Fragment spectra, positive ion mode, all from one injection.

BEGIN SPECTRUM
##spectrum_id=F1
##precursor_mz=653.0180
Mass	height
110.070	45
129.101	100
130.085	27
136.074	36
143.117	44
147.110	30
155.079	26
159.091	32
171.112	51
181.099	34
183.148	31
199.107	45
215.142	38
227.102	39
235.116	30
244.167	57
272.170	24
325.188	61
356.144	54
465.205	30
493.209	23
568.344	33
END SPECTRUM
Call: No confident match or formula. RT 244 s.

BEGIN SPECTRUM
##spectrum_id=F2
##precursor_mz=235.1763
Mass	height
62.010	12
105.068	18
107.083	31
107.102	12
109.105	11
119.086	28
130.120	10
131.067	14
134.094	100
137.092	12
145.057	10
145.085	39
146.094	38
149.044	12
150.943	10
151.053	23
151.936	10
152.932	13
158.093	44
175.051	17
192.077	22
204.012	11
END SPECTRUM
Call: Not annotated. RT 262 s.

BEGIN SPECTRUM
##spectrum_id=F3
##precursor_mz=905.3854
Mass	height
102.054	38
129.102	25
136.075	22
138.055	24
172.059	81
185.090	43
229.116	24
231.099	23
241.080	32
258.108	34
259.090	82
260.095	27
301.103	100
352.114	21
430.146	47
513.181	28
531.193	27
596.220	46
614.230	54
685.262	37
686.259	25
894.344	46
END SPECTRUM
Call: Small ions: 102.054 C4H8NO2+. RT 266 s.

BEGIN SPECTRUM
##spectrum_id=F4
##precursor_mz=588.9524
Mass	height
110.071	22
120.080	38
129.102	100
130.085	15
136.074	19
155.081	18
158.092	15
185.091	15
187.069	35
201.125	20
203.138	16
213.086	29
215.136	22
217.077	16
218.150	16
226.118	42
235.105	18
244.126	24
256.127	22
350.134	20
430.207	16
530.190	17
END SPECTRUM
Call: Unknown. RT 238 s.

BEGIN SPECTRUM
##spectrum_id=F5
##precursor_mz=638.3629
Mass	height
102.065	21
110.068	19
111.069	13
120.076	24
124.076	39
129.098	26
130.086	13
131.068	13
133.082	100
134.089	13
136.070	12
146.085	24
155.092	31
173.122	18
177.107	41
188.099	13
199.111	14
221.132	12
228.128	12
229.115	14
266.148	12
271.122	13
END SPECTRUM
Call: Small ions: 124.076 C7H10NO+. RT 339 s.

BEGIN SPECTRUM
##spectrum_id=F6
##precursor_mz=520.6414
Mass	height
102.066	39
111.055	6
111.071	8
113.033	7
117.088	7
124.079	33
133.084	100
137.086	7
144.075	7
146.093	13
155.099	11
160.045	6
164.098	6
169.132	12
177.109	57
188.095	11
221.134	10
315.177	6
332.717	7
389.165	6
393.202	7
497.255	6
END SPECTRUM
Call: Small ions: 113.033 C4H5N2O2+, 111.055 C5H7N2O+. RT 325 s.

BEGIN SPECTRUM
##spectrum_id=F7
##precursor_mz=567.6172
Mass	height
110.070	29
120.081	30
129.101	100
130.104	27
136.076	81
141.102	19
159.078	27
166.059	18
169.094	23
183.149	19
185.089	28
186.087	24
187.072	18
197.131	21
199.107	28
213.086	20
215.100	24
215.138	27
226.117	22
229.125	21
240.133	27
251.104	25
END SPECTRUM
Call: Not annotated. RT 238 s.

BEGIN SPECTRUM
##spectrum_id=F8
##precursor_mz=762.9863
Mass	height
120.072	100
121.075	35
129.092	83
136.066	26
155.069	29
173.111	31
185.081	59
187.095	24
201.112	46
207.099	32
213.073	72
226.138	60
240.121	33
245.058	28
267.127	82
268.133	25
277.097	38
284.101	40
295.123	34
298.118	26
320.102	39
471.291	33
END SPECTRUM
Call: No confident match or formula. RT 291 s.

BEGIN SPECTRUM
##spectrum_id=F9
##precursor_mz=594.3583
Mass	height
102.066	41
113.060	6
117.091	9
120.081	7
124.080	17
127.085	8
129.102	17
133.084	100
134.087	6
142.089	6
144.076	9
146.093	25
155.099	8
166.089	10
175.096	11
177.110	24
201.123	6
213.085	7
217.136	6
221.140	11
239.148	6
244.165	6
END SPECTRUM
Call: Small ions: 117.091 C6H13O2+, 113.060 C6H9O2+. RT 334 s.

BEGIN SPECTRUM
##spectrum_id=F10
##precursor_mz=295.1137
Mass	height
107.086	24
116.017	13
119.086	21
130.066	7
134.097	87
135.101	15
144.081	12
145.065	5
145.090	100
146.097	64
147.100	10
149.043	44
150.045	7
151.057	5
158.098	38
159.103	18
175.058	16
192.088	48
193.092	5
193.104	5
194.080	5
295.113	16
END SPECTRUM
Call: Small ions: 146.097 C10H12N+, 144.081 C10H10N+, 119.086 C9H11+, 107.086 C8H11+. RT 311 s.

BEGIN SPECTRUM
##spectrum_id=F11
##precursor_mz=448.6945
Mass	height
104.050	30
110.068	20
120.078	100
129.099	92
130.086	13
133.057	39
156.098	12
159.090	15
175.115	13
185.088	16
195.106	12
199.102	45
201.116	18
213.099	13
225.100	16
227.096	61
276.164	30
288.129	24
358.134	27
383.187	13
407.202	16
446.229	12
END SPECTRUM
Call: Small ions: 104.050 C7H6N+. RT 233 s.

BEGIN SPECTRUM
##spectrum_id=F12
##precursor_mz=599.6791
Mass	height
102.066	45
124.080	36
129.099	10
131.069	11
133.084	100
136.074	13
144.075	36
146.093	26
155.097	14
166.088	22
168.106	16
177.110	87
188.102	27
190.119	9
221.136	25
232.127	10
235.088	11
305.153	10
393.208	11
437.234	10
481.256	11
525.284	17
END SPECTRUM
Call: Small ions: 144.075 C5H10N3O2+. RT 333 s.

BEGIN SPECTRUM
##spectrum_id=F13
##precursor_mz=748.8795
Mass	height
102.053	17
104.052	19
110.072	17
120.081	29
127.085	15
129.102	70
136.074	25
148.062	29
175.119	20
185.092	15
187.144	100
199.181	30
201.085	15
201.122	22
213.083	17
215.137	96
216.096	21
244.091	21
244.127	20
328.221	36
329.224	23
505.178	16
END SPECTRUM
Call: Small ions: 102.053 C4H8NO2+. RT 241 s.

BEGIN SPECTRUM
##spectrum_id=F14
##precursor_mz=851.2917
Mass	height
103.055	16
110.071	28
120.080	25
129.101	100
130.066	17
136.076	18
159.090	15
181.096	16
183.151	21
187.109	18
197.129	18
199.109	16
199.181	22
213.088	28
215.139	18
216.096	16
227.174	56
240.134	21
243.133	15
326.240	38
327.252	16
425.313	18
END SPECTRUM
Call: Small ions: 136.076 C8H10NO+, 130.066 C9H8N+. RT 349 s.

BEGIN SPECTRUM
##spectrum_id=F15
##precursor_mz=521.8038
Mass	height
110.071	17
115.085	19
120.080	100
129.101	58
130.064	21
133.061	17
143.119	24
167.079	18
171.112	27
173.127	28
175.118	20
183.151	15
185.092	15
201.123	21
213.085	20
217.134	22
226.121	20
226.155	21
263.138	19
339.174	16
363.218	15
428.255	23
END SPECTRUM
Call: Small ions: 115.085 C5H11N2O+. RT 263 s.

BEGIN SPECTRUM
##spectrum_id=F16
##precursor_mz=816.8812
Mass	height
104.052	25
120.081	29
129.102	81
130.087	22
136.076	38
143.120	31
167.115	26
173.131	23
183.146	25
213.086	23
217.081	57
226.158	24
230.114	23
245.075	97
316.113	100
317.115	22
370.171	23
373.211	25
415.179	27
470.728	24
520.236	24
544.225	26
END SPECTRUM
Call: Small ions: 136.076 C8H10NO+. RT 278 s.

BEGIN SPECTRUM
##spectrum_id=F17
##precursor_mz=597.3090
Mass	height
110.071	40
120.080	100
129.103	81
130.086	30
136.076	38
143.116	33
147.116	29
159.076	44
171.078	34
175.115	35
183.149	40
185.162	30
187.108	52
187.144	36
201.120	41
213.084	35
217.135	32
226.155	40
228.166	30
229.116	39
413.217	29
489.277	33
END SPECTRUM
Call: Small ions: 147.116 C11H15+. RT 270 s.

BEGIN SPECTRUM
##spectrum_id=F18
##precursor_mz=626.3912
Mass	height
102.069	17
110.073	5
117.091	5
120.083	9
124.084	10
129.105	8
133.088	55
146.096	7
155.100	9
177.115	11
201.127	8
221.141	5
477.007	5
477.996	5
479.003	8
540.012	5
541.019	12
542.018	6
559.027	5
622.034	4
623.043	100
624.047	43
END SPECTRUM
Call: Tentative composition C33H56NO10+. This spectrum alone may not be enough to confirm it. Some main peaks are unassigned, so the spectrum may be mixed. RT 305 s.

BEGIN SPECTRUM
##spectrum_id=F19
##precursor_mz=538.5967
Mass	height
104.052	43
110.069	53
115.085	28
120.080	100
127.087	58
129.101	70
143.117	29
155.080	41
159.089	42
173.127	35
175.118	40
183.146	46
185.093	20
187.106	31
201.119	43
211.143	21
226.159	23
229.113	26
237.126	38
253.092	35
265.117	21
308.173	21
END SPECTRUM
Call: Small ions: 115.085 C5H11N2O+. RT 259 s.

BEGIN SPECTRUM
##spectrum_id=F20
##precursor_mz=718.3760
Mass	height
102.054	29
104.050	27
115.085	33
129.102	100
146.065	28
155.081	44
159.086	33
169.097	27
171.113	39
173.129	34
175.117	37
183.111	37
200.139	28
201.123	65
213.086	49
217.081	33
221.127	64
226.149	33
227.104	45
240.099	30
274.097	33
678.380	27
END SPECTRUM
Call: Small ions: 115.085 C5H11N2O+, 102.054 C4H8NO2+. RT 278 s.

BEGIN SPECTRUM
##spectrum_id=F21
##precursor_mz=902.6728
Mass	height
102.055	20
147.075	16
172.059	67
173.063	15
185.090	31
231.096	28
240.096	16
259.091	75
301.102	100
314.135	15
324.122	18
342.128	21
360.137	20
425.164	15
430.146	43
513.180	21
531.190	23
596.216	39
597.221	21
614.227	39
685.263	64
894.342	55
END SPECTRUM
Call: Small ions: 147.075 C5H11N2O3+, 102.055 C4H8NO2+. RT 265 s.

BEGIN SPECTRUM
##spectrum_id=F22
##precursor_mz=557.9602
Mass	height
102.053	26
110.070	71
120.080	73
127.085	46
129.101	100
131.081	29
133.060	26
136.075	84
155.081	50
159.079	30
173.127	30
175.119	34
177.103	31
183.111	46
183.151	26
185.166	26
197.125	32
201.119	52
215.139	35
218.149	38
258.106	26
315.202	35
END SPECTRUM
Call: Small ions: 102.053 C4H8NO2+. RT 243 s.

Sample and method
Organism: Homo sapiens
MS platform: maXis
Preparation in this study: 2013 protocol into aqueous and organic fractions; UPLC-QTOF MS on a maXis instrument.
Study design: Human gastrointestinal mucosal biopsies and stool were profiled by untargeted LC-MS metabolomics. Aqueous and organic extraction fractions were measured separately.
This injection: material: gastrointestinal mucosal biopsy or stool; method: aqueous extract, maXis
Data set: Human dataset
